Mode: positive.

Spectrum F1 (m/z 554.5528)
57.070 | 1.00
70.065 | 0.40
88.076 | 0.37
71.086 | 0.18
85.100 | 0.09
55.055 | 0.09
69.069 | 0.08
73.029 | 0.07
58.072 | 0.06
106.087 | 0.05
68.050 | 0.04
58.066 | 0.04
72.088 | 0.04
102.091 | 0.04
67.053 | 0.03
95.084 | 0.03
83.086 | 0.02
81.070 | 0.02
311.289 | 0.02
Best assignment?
Tentative composition C35H72NO3+. Eluted at 3.5 min.
Peak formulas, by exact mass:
55.055 C4H7+
57.070 C4H9+
69.069 C5H9+
71.086 C5H11+
73.029 C3H5O2+
85.100 C6H13+

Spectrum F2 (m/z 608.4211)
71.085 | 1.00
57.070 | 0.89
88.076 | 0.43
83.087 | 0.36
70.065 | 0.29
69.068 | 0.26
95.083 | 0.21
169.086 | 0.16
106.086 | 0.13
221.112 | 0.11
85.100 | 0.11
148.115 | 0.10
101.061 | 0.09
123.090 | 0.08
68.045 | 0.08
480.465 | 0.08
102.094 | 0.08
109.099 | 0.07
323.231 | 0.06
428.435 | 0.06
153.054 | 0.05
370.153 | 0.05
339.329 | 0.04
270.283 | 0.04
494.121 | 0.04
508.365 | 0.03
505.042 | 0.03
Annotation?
Fragments with one fitting formula: 106.086 C4H12NO2+, 88.076 C4H10NO+, 85.100 C6H13+, 83.087 C6H11+, 71.085 C5H11+, 70.065 C4H8N+, 57.070 C4H9+. Possible markers: 70.065 (proline immonium). Eluted at 3.5 min.

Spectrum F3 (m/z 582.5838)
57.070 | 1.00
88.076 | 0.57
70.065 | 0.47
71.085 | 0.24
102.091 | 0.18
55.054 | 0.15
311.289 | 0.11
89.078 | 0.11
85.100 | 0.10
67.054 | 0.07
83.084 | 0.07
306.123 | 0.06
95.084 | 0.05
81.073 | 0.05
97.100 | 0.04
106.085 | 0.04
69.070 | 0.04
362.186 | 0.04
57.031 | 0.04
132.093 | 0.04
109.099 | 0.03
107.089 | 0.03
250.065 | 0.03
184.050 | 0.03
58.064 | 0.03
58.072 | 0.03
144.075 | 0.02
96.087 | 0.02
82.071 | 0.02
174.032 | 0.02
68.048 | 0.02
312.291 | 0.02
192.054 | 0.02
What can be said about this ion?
Tentative formulas, best first: C37H76NO3+ 0.44. Fragments with one fitting formula: 88.076 C4H10NO+, 85.100 C6H13+, 83.084 C6H11+, 71.085 C5H11+, 70.065 C4H8N+, 67.054 C5H7+, 57.070 C4H9+, 55.054 C4H7+. Possible markers: 70.065 (proline immonium). Eluted at 3.5 min.

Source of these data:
Species: Antarctic bacteria
Mass spectrometer: Agilent QTOF
Study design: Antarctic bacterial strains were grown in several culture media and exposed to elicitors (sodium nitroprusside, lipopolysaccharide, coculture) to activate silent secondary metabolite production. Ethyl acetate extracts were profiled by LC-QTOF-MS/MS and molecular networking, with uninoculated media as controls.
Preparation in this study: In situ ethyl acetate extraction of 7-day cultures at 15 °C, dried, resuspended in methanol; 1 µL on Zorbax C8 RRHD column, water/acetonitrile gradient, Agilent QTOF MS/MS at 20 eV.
Medium: YES
Treatment: sodium nitroprusside (SNP)
Dataset: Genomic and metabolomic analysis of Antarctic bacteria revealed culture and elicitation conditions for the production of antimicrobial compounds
